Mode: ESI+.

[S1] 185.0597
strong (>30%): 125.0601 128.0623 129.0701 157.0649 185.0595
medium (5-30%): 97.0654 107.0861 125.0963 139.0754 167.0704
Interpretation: The ion is C12H9O2+. Elutes at 2.6 min.

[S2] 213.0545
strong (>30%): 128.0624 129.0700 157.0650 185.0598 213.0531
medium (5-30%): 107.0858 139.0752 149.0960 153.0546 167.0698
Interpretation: Precursor loses CO to 185.0598. Small ions: 157.0650 C11H9O+. No formula scored well. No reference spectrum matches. Elutes at 2.6 min.

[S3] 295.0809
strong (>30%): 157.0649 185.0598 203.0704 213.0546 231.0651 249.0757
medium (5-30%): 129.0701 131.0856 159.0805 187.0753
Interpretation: Precursor loses CH2O2 to 249.0757, CH2O2 + H2O to 231.0651. Small ions: 159.0805 C11H11O+, 157.0649 C11H9O+, 131.0856 C10H11+, 129.0701 C10H9+. No formula scored well. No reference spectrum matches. Elutes at 2.7 min.

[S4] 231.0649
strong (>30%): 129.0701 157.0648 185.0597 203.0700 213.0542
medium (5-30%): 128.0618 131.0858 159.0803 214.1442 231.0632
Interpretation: Precursor loses H2O to 213.0542, CO to 203.0700, CH2O2 to 185.0597, C2H2O3 to 157.0648. Small ions: 157.0648 C11H9O+, 131.0858 C10H11+, 129.0701 C10H9+. No formula scored well. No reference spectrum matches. Elutes at 2.7 min.

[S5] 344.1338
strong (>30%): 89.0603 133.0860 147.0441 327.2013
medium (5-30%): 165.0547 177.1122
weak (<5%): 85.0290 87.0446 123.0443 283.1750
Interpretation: Likely O=C(O)C=Cc1ccc(OC2OC(CO)C(O)C(O)C2O)cc1 or a close isomer (C15H18O8, [M+NH4]+). (p = 0.74). Elutes at 3.1 min.
Ranked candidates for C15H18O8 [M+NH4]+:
- O=C(O)C=Cc1ccc(OC2OC(CO)C(O)C(O)C2O)cc1 0.37
- O=C(C=Cc1ccccc1O)OC1OC(CO)C(O)C(O)C1O 0.10
- Coumaroyl Hexoside, O=C(C=Cc1ccc(O)cc1)OC1OC(CO)C(O)C(O)C1O 0.06
- not listed 0.47
Annotated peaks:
- 89.0603 C4H9O2+
- 133.0860 C6H13O3+
- 147.0441 C9H7O2+ (loss of C6H15NO6)
- 165.0547 C9H9O3+ (loss of C6H13NO5)
- 177.1122 C8H17O4+ (loss of C7H5NO4)

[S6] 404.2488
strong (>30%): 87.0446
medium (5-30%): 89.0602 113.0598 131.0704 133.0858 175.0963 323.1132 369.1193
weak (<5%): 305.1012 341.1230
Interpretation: Small ions: 133.0858 C6H13O3+, 131.0704 C6H11O3+, 113.0598 C6H9O2+, 89.0602 C4H9O2+, 87.0446 C4H7O2+. No formula scored well. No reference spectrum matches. Elutes at 3.3 min.

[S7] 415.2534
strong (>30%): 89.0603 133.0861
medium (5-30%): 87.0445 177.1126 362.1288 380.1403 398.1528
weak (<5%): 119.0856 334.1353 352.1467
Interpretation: Likely Nonaethylene glycol, OCCOCCOCCOCCOCCOCCOCCOCCOCCO (C18H38O10, [M+H]+). (p = 0.89). Elutes at 3.5 min.
Ranked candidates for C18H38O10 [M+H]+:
- Nonaethylene glycol, OCCOCCOCCOCCOCCOCCOCCOCCOCCO 0.89
- not listed 0.11
Annotated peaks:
- 87.0445 C4H7O2+
- 89.0603 C4H9O2+
- 133.0861 C6H13O3+
- 177.1126 C8H17O4+

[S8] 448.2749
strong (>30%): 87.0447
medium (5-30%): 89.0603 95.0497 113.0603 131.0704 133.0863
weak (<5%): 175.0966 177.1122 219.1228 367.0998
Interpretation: Ion formula probably C18H42NO11+. (p = 0.66). Elutes at 3.6 min.
Annotated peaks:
- 87.0447 C4H7O2+
- 89.0603 C4H9O2+
- 95.0497 C6H7O+
- 113.0603 C6H9O2+
- 131.0704 C6H11O3+
- 133.0863 C6H13O3+

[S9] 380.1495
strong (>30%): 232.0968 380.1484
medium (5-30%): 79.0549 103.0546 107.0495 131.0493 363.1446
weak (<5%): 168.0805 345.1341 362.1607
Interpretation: Candidate ion formulas, none certain: C22H22NO5+ (score 0.69, explains 61%). Under C22H22NO5+: fragment formulas: 232.0968 C13H14NO3+, 168.0805 C12H10N+, 131.0493 C9H7O+, 107.0495 C7H7O+, 103.0546 C8H7+, 79.0549 C6H7+. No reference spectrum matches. Elutes at 4.3 min.

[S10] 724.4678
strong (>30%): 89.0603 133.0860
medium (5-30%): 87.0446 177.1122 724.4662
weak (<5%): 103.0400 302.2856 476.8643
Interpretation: Ion formula probably C32H70NO16+. (p = 0.59). Elutes at 4.9 min.
Ranked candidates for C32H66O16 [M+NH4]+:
- OCCOCCOCCOCCOCCOCCOCCOCCCCOCCOCCOCCOCCOCCOCCOCCO (in silico) 0.11
- CCOCCOCCOCCOCCOCCOCCOCCOCCOCCOCCOCCOCCOCCOCCOCCO 0.04
- not listed 0.85
Annotated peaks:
- 87.0446 C4H7O2+
- 89.0603 C4H9O2+
- 103.0400 C4H7O3+
- 133.0860 C6H13O3+
- 177.1122 C8H17O4+
- 302.2856 C21H36N+
- 724.4662 precursor

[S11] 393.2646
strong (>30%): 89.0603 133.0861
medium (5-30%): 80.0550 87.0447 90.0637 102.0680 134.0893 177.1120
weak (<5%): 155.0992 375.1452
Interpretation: Small ions: 133.0861 C6H13O3+, 89.0603 C4H9O2+, 87.0447 C4H7O2+. No formula scored well. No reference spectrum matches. Elutes at 5.0 min.

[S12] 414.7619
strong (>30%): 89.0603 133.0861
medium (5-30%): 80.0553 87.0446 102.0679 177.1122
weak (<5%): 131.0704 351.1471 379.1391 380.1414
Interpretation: Small ions: 133.0861 C6H13O3+, 89.0603 C4H9O2+, 87.0446 C4H7O2+. No formula scored well. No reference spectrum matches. Elutes at 5.0 min.

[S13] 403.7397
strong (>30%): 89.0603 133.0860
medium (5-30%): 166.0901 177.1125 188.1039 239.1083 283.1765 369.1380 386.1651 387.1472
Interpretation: Small ions: 133.0860 C6H13O3+, 89.0603 C4H9O2+. No formula scored well. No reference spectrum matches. Elutes at 5.1 min.

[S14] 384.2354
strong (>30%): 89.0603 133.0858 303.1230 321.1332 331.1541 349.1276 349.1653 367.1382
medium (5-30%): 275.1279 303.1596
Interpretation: Small ions: 89.0603 C4H9O2+. No formula scored well. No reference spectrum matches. Elutes at 5.1 min.

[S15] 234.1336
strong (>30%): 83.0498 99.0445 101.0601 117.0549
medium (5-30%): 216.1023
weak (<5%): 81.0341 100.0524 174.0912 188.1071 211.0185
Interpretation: Ion C10H20NO5+, likely [M+NH4]+ of C10H16O5; structure open. (p = 0.87). Elutes at 5.1 min.
Annotated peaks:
- 83.0498 C5H7O+ (loss of C5H13NO4)
- 99.0445 C5H7O2+ (loss of C5H13NO3)
- 101.0601 C5H9O2+ (loss of C5H11NO3)
- 117.0549 C5H9O3+ (loss of C5H11NO2)

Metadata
Source given for the study: environmental samples
MS platform: Q Exactive
Preparation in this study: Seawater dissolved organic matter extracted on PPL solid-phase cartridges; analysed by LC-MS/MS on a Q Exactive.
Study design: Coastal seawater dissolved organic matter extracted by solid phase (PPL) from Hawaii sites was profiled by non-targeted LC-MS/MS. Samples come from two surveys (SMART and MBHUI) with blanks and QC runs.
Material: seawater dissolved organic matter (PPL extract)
Setting: coastal survey (MBHUI)
Extract: PPL solid phase extraction
Data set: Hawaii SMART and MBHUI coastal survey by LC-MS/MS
